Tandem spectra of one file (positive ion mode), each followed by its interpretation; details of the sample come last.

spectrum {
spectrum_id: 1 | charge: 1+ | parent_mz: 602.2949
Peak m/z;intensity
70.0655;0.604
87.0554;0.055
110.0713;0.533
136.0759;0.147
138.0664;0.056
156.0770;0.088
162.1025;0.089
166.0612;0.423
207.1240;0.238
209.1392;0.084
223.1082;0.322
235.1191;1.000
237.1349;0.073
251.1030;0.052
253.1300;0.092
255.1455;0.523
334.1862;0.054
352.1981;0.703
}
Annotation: Small ions: 136.0759 C8H10NO+, 110.0713 C5H8N3+, 70.0655 C4H8N+. No formula scored well. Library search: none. tR 2.2 min.

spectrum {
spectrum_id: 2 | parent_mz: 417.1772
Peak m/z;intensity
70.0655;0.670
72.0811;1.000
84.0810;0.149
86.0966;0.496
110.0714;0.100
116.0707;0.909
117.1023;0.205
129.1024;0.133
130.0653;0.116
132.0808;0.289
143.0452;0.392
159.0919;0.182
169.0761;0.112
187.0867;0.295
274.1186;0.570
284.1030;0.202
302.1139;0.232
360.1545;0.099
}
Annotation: Assigned ions: 116.0707 C5H10NO2+, 72.0811 C4H10N+. [M+H]+ of C20H24N4O6; probably NC(CC(=O)O)C(=O)NC(Cc1c[nH]c2ccccc12)C(=O)N1CCCC1C(=O)O or a near isomer. Likely class: Carboxylic acids and derivatives. Confidence 0.73. tR 2.6 min.
Chance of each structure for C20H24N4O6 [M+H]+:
  NC(CC(=O)O)C(=O)NC(Cc1c[nH]c2ccccc12)C(=O)N1CCCC1C(=O)O (0.73)
  not listed (0.27)

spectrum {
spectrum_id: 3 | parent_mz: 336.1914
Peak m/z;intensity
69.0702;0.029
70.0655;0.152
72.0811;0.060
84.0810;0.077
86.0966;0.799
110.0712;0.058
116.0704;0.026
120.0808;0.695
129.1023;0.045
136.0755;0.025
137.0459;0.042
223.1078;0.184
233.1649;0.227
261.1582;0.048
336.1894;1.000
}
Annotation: Small ions: 120.0808 C8H10N+, 86.0966 C5H12N+, 70.0655 C4H8N+. Ranked ion formulas (unconfirmed): C17H26N3O4+ (93% of fragment height). Top candidate: [M+H]+ of C17H25N3O4. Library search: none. tR 2.2 min.

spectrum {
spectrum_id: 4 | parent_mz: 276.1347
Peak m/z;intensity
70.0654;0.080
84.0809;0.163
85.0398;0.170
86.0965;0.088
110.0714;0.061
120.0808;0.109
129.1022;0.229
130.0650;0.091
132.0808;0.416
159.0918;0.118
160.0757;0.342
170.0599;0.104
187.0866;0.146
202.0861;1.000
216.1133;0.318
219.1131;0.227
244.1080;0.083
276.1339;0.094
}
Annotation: Losses from the precursor: C2H4O2 to 216.1133. Likely formula C14H17N3O3 ([M+H]+, ion C14H18N3O3+). Likely class: Carboxylic acids and derivatives. Confidence 0.80. tR 2.8 min.
Chance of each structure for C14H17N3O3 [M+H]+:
  tryptophylalanine, CC(NC(=O)C(N)Cc1c[nH]c2ccccc12)C(=O)O (0.06)
  COC(=O)C(Cc1c[nH]c2ccccc12)NC(=O)CN (in silico) (0.04)
  not listed (0.90)

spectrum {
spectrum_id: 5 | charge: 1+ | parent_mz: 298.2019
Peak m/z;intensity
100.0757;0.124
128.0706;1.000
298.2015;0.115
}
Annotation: Small ions: 128.0706 C6H10NO2+, 100.0757 C5H10NO+. Ranked ion formulas (unconfirmed): C16H28NO4+ (94% of fragment height). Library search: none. tR 2.4 min.

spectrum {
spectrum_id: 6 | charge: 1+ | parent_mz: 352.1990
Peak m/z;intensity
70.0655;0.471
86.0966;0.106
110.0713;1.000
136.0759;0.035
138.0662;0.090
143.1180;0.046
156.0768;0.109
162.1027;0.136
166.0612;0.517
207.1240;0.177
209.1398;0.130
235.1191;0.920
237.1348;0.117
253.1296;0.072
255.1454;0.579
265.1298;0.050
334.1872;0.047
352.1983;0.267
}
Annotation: Ion formula probably C16H26N5O4+. Confidence 0.64. tR 2.2 min.
Chance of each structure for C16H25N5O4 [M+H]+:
  CC(C)C(NC(=O)C(Cc1cnc[nH]1)NC(=O)C1CCCN1)C(=O)O (0.36)
  CCCC(NC(=O)C(Cc1cnc[nH]1)NC(=O)C1CCCN1)C(=O)O (in silico) (0.03)
  not listed (0.61)

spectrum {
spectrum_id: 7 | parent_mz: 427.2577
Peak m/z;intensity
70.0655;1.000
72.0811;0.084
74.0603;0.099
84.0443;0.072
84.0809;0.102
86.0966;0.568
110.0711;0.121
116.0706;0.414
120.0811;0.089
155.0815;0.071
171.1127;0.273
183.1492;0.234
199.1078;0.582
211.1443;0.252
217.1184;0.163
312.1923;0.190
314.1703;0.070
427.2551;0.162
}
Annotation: Small ions: 116.0706 C5H10NO2+, 86.0966 C5H12N+, 70.0655 C4H8N+. Ranked ion formulas (unconfirmed): C25H35N2O4+ (85% of fragment height). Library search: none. tR 2.4 min.

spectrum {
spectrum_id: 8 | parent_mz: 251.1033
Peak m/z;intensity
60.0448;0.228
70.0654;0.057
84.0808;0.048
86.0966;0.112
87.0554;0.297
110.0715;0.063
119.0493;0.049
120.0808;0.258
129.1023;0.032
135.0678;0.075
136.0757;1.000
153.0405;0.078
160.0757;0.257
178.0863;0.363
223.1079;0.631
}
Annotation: Losses from the precursor: CO to 223.1079. Small ions: 136.0757 C8H10NO+, 120.0808 C8H10N+, 87.0554 C3H7N2O+. Ranked ion formulas (unconfirmed): C12H15N2O4+ (93% of fragment height). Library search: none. tR 2.2 min.

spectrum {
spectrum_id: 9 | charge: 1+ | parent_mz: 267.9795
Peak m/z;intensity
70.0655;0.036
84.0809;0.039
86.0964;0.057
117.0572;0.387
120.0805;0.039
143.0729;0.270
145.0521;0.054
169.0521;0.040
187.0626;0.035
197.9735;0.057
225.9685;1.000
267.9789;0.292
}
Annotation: Losses from the precursor: C2H2O to 225.9685. No formula scored well. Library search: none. tR 2.8 min.

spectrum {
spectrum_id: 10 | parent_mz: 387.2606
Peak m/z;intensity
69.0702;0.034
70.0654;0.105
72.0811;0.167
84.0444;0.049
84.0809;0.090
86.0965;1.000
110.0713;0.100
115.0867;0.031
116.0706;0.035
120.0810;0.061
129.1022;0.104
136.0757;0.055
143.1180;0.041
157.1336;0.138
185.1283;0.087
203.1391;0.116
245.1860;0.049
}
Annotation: Likely formula C18H34N4O5 ([M+H]+, ion C18H35N4O5+). Confidence 0.90. tR 2.7 min.
Chance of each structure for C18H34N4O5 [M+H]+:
  CCC(C)C(N)C(=O)NC(C)C(=O)NC(C)C(=O)NC(C(=O)O)C(C)CC (0.09)
  CCC(C)C(NC(=O)C(NC(=O)C(C)NC(=O)C(C)N)C(C)CC)C(=O)O (0.06)
  CCC(C)C(NC(=O)C(C)NC(=O)C(C)NC(=O)C(N)CC(C)C)C(=O)O (in silico) (0.03)
  not listed (0.82)

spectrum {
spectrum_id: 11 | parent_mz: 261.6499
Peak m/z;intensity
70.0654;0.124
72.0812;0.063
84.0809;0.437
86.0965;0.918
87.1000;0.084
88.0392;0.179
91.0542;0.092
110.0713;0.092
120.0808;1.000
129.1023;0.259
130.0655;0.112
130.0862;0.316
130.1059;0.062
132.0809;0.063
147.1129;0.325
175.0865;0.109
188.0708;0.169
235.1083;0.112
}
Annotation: No formula scored well. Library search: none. tR 2.1 min.

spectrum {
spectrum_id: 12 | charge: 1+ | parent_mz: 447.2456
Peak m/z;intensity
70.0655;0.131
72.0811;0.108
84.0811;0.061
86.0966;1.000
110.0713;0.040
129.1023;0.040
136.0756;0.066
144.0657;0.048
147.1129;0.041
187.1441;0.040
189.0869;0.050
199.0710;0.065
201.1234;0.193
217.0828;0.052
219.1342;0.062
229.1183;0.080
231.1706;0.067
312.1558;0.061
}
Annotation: Assigned ions: 201.1234 C9H17N2O3+, 86.0966 C5H12N+, 70.0655 C4H8N+. Likely formula C19H34N4O8 ([M+H]+, ion C19H35N4O8+). Confidence 0.88. tR 2.2 min.

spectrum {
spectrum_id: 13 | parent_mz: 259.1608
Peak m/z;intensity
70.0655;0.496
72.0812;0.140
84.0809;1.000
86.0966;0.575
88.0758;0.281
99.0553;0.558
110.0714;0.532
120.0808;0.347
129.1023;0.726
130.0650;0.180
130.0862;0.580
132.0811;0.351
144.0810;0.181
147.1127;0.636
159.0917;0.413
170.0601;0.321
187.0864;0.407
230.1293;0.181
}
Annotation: The ion at 130.0862 would be the monomer if this is a proton-bound dimer. Small ions: 129.1023 C6H13N2O+, 86.0966 C5H12N+, 84.0809 C5H10N+. No formula scored well. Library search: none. tR 2.4 min.

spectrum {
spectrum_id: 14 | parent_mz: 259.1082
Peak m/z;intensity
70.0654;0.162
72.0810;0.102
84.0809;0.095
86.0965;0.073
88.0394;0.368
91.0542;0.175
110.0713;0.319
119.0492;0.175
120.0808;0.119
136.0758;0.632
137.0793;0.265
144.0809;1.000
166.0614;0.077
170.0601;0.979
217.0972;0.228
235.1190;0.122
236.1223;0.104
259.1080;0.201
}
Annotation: Losses from the precursor: C2H2O to 217.0972. Ion formula probably C14H15N2O3+. A better scan would help confirm this. Confidence 0.61. tR 2.2 min.
Chance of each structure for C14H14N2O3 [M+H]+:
  Pyridindolol, OCc1cc2c([nH]c3ccccc32)c(C(O)CO)n1 (0.13)
  OCC(O)C(O)c1nccc2c1[nH]c1ccccc12 (in silico) (0.04)
  not listed (0.83)

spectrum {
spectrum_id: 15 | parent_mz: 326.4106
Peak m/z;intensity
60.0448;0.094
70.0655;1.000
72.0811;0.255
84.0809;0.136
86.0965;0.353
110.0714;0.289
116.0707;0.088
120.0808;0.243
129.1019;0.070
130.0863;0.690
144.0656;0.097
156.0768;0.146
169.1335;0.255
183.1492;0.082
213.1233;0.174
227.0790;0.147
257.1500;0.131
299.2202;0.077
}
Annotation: Small ions: 110.0714 C5H8N3+, 86.0965 C5H12N+, 70.0655 C4H8N+. No formula scored well. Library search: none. tR 2.3 min.

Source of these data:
Source given for the study: environmental samples
Mass spectrometer: Q Exactive
Preparation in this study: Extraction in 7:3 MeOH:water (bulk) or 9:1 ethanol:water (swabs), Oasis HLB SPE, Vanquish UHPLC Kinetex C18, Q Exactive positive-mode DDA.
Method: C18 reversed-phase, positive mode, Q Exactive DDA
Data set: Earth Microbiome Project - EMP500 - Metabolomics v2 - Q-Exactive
